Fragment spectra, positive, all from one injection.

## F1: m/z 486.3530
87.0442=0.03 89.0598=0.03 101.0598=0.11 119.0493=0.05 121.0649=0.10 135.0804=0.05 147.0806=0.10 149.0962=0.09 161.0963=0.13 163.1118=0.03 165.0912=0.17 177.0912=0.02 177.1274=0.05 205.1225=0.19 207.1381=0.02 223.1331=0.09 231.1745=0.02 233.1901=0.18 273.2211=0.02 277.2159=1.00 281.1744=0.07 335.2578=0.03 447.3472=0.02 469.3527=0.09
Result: Low-mass fragments fit 149.0962 C10H13O+, 121.0649 C8H9O+, 101.0598 C5H9O2+. Formula candidates: C25H48N3O6+, score 0.09. Retention 655 s.

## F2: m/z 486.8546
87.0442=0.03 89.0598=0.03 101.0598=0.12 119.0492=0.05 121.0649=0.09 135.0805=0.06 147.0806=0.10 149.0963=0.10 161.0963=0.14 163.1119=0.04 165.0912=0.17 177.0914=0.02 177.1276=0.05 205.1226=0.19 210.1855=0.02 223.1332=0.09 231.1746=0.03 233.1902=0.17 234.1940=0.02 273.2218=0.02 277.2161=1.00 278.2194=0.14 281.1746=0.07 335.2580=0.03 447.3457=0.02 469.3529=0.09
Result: Low-mass fragments fit 149.0963 C10H13O+, 135.0805 C9H11O+, 121.0649 C8H9O+, 101.0598 C5H9O2+. Retention 656 s.

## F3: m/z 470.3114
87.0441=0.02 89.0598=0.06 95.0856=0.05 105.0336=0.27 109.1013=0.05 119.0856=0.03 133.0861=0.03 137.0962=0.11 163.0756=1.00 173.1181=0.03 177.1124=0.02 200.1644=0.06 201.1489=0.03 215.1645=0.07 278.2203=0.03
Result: Formula candidates: C25H44NO7+, score 0.84. Under C25H44NO7+: main product ions: 215.1645 C12H23O3+, 200.1644 C11H22NO2+, 163.0756 C10H11O2+, 137.0962 C9H13O+, 109.1013 C8H13+, 105.0336 C7H5O+, 95.0856 C7H11+. Retention 656 s.

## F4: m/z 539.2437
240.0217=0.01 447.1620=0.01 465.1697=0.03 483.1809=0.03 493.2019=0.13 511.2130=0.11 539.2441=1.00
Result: Mass differences fit C2H4 to 511.2130, C2H6O to 493.2019, C4H8 to 483.1809. Formula candidates: C34H35O6+, score 0.79. If right, neutral C34H34O6, [M+H]+. Under C34H35O6+: main product ions: 511.2130 C32H31O6+, 493.2019 C32H29O5+, 483.1809 C30H27O6+, 465.1697 C30H25O5+. Retention 658 s.

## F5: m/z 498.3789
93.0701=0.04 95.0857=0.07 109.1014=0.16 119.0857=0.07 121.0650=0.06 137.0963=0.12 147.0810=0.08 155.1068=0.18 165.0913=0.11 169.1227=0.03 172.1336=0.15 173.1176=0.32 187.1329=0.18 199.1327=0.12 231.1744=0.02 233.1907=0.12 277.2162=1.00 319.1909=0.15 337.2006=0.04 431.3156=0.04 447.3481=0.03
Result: C28H52NO6+; most likely C28H48O6 as [M+NH4]+. No structure assigned. Retention 661 s.
Fragment ions: 95.0857 C7H11+; 109.1014 C8H13+; 119.0857 C9H11+; 121.0650 C8H9O+; 137.0963 C9H13O+; 147.0810 C10H11O+; 155.1068 C9H15O2+; 165.0913 C10H13O2+; 172.1336 C9H18NO2+; 173.1176 C9H17O3+; 187.1329 C10H19O3+; 199.1327 C11H19O3+; 233.1907 C16H25O+; 277.2162 C18H29O2+

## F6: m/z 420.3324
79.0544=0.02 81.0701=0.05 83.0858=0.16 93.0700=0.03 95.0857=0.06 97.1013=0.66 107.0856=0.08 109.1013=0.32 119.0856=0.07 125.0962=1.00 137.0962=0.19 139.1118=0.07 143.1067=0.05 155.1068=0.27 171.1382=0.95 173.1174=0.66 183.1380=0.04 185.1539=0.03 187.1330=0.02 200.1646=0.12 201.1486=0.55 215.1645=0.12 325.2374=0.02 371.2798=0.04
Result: C22H46NO6+; most likely C22H42O6 as [M+NH4]+. No structure assigned. Retention 662 s.
Fragment ions: 81.0701 C6H9+; 83.0858 C6H11+; 95.0857 C7H11+; 97.1013 C7H13+; 107.0856 C8H11+; 109.1013 C8H13+; 119.0856 C9H11+; 125.0962 C8H13O+; 137.0962 C9H13O+; 139.1118 C9H15O+; 143.1067 C8H15O2+; 155.1068 C9H15O2+; 171.1382 C10H19O2+; 173.1174 C9H17O3+; 200.1646 C11H22NO2+; 201.1486 C11H21O3+; 215.1645 C12H23O3+; 371.2798 C21H39O5+ loss of CH7NO

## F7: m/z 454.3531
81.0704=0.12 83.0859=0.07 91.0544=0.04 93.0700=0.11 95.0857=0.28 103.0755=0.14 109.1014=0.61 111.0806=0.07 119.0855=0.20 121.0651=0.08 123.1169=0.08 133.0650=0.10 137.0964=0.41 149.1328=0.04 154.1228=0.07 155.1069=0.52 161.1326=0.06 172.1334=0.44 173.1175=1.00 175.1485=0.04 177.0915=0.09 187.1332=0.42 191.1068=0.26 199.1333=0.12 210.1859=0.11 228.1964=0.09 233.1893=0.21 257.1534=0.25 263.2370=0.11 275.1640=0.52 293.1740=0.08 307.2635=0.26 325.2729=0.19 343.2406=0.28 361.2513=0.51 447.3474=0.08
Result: Low-mass fragments fit 173.1175 C9H17O3+, 172.1334 C9H18NO2+, 161.1326 C12H17+, 155.1069 C9H15O2+, 154.1228 C9H16NO+, 137.0964 C9H13O+, 123.1169 C9H15+, 121.0651 C8H9O+, 119.0855 C9H11+, 111.0806 C7H11O+, 109.1014 C8H13+, 103.0755 C5H11O2+, 95.0857 C7H11+, 93.0700 C7H9+, 83.0859 C6H11+, 81.0704 C6H9+. Formula candidates: C26H48NO5+, score 0.36. Retention 664 s.

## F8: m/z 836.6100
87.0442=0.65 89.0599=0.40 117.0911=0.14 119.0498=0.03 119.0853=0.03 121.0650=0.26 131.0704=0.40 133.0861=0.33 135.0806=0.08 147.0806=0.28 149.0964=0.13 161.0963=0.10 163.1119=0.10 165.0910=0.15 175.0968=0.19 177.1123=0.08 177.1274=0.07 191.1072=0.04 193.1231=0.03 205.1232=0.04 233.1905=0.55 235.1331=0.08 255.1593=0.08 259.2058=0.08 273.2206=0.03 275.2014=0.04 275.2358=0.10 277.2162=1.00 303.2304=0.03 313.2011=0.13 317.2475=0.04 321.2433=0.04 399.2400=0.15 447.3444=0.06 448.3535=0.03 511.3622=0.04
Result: C44H86NO13+; most likely C44H82O13 as [M+NH4]+. No structure assigned. Retention 668 s.
Fragment ions: 87.0442 C4H7O2+; 117.0911 C6H13O2+; 121.0650 C8H9O+; 131.0704 C6H11O3+; 135.0806 C9H11O+; 147.0806 C10H11O+; 149.0964 C10H13O+; 161.0963 C11H13O+; 163.1119 C11H15O+; 165.0910 C10H13O2+; 175.0968 C8H15O4+; 177.1274 C12H17O+; 191.1072 C12H15O2+; 205.1232 C13H17O2+; 233.1905 C16H25O+; 235.1331 C14H19O3+; 255.1593 C14H23O4+; 259.2058 C18H27O+; 277.2162 C18H29O2+; 313.2011 C17H29O5+; 399.2400 C21H35O7+
Chance of each structure for C44H82O13 [M+NH4]+: CCCCCCCCc1ccc(OCCOCCOCCOCCOCCOCCOCCOCCOCCOCCOCCOCCOCCCCCC)cc1 0.10; CCCCCCCCCc1ccc(OCCOCCOCCOCCOCCOCCOCCOCCOCCOCCOCCOCCOCC(C)CC)cc1 0.07; CCCCCCOCCOCCOCCOCCOCCOCCOCCOCCOCCOCCOCCOCCOc1ccc(C(C)(C)CC(C)(C)C)cc1 (in silico) 0.04; CCCCCCCCCc1ccc(OCCOCCOCCOCCOCCOCCOCCOCCOCCOCCOCCOCCOCCCCC)cc1 0.04; not listed 0.75

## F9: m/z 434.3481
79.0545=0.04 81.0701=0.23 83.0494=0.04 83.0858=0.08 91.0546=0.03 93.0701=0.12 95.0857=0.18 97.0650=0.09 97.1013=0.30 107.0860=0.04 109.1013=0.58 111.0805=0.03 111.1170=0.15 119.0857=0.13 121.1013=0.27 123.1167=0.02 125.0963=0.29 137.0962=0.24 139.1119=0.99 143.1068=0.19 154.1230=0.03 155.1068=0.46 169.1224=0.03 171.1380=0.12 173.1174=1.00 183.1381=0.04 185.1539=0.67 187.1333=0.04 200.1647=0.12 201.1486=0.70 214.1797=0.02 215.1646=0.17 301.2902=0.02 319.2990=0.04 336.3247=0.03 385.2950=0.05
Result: C23H48NO6+; most likely C23H44O6 as [M+NH4]+. No structure assigned. Retention 669 s.
Fragment ions: 81.0701 C6H9+; 83.0858 C6H11+; 93.0701 C7H9+; 95.0857 C7H11+; 97.0650 C6H9O+; 97.1013 C7H13+; 109.1013 C8H13+; 111.1170 C8H15+; 119.0857 C9H11+; 121.1013 C9H13+; 125.0963 C8H13O+; 137.0962 C9H13O+; 139.1119 C9H15O+; 143.1068 C8H15O2+; 155.1068 C9H15O2+; 171.1380 C10H19O2+; 173.1174 C9H17O3+; 183.1381 C11H19O2+; 185.1539 C11H21O2+; 187.1333 C10H19O3+; 200.1647 C11H22NO2+; 201.1486 C11H21O3+; 215.1646 C12H23O3+; 319.2990 C22H39O+; 385.2950 C22H41O5+ loss of CH7NO

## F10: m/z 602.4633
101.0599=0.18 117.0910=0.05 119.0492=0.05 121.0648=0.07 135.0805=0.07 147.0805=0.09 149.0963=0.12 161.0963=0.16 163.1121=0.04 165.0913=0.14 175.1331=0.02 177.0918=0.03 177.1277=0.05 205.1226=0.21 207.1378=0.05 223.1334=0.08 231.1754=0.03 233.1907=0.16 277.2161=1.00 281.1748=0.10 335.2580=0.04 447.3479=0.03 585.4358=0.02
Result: Tentative composition C33H64NO8+. Retention 670 s.
Fragment ions: 101.0599 C5H9O2+; 117.0910 C6H13O2+; 119.0492 C8H7O+; 121.0648 C8H9O+; 135.0805 C9H11O+; 147.0805 C10H11O+; 149.0963 C10H13O+; 161.0963 C11H13O+; 165.0913 C10H13O2+; 177.1277 C12H17O+; 205.1226 C13H17O2+; 207.1378 C13H19O2+; 223.1334 C13H19O3+; 233.1907 C16H25O+; 277.2161 C18H29O2+; 281.1748 C16H25O4+

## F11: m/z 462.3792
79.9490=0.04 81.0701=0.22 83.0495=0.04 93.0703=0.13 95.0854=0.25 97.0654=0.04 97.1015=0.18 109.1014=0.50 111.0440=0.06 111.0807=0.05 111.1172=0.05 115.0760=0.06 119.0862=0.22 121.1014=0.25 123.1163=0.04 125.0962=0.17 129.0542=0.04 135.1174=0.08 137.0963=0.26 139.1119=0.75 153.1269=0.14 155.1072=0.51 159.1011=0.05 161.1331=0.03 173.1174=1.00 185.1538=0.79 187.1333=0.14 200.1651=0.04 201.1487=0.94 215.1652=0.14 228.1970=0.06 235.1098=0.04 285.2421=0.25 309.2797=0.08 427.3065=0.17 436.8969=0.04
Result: Tentative composition C25H52NO6+. Retention 671 s.
Fragment ions: 81.0701 C6H9+; 83.0495 C5H7O+; 93.0703 C7H9+; 95.0854 C7H11+; 97.0654 C6H9O+; 97.1015 C7H13+; 109.1014 C8H13+; 111.0440 C6H7O2+; 111.0807 C7H11O+; 111.1172 C8H15+; 115.0760 C6H11O2+; 119.0862 C9H11+; 121.1014 C9H13+; 125.0962 C8H13O+; 135.1174 C10H15+; 137.0963 C9H13O+; 139.1119 C9H15O+; 153.1269 C10H17O+; 155.1072 C9H15O2+; 159.1011 C8H15O3+; 173.1174 C9H17O3+; 185.1538 C11H21O2+; 187.1333 C10H19O3+; 200.1651 C11H22NO2+; 201.1487 C11H21O3+; 215.1652 C12H23O3+; 228.1970 C13H26NO2+; 285.2421 C17H33O3+

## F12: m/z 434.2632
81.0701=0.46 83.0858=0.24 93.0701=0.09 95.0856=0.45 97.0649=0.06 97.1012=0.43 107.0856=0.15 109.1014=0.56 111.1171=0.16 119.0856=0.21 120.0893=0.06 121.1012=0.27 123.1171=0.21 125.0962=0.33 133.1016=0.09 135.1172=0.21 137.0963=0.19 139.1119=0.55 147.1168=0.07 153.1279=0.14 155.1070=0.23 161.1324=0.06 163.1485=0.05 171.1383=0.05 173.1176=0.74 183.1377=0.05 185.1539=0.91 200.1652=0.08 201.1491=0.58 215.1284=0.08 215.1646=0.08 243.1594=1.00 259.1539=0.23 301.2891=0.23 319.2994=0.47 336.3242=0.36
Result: Low-mass fragments fit 173.1176 C9H17O3+, 171.1383 C10H19O2+, 161.1324 C12H17+, 155.1070 C9H15O2+, 153.1279 C10H17O+, 147.1168 C11H15+, 139.1119 C9H15O+, 137.0963 C9H13O+, 135.1172 C10H15+, 133.1016 C10H13+, 125.0962 C8H13O+, 123.1171 C9H15+, 121.1012 C9H13+, 119.0856 C9H11+, 111.1171 C8H15+, 109.1014 C8H13+, 107.0856 C8H11+, 97.1012 C7H13+, 97.0649 C6H9O+, 95.0856 C7H11+, 93.0701 C7H9+, 83.0858 C6H11+, 81.0701 C6H9+. Formula candidates: C21H37N3NaO5+, score 0.10. Retention 672 s.

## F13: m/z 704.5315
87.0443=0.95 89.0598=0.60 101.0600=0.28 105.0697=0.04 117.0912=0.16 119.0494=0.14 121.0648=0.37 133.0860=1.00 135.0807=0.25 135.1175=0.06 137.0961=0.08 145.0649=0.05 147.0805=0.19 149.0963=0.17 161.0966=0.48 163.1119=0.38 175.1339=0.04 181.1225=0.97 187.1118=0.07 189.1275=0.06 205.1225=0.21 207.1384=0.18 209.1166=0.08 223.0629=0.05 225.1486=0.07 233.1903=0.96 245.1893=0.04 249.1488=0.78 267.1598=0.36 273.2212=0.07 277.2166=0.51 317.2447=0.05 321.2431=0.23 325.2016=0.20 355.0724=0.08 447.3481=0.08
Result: Formula candidates: C38H74NO10+, score 0.80. Under C38H74NO10+: fragment formulas: 325.2016 C18H29O5+, 321.2431 C20H33O3+, 277.2166 C18H29O2+, 273.2212 C19H29O+, 267.1598 C15H23O4+, 249.1488 C15H21O3+, 233.1903 C16H25O+, 225.1486 C13H21O3+, 207.1384 C13H19O2+, 205.1225 C13H17O2+, 189.1275 C13H17O+, 187.1118 C13H15O+, 181.1225 C11H17O2+, 163.1119 C11H15O+, 161.0966 C11H13O+, 149.0963 C10H13O+, 147.0805 C10H11O+, 145.0649 C10H9O+, 137.0961 C9H13O+, 135.1175 C10H15+, 135.0807 C9H11O+, 121.0648 C8H9O+, 119.0494 C8H7O+, 117.0912 C6H13O2+, 105.0697 C8H9+, 101.0600 C5H9O2+, 87.0443 C4H7O2+. Retention 674 s.

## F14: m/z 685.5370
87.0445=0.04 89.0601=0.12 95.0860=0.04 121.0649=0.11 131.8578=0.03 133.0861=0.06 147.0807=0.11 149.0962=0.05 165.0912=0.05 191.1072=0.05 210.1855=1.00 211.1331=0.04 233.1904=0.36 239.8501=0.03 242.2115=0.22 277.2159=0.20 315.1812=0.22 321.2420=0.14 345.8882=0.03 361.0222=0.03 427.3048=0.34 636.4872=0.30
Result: Tentative composition C38H73N2O8+. Retention 675 s.
Fragment ions: 121.0649 C8H9O+; 147.0807 C10H11O+; 149.0962 C10H13O+; 165.0912 C10H13O2+; 191.1072 C12H15O2+; 210.1855 C13H24NO+; 211.1331 C12H19O3+; 233.1904 C16H25O+; 242.2115 C14H28NO2+; 277.2159 C18H29O2+; 315.1812 C16H27O6+; 321.2420 C20H33O3+; 427.3048 C24H43O6+; 636.4872 C37H66NO7+ loss of CH7NO

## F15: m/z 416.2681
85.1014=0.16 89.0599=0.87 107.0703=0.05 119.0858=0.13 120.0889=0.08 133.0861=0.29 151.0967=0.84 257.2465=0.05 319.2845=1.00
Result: [M+NH4]+ of C18H38O7S; a weak lead is 2-[2-(2-dodecoxyethoxy)ethoxy]ethyl hydrogen sulfate, CCCCCCCCCCCCOCCOCCOCCOS(=O)(=O)O or something close to it. Retention 675 s.
Fragment ions: 85.1014 C6H13+; 89.0599 C4H9O2+; 107.0703 C4H11O3+; 119.0858 C9H11+; 133.0861 C6H13O3+; 151.0967 C6H15O4+; 319.2845 C18H39O4+ loss of H3NO3S
Chance of each structure for C18H38O7S [M+NH4]+: 2-[2-(2-dodecoxyethoxy)ethoxy]ethyl hydrogen sulfate, CCCCCCCCCCCCOCCOCCOCCOS(=O)(=O)O 0.70; not listed 0.30

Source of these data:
Mass spectrometer: Q-Exactive
Run type: blank
Method: Q-Exactive LC-MS/MS
Data set: DOM Scripps Pier - 02162016
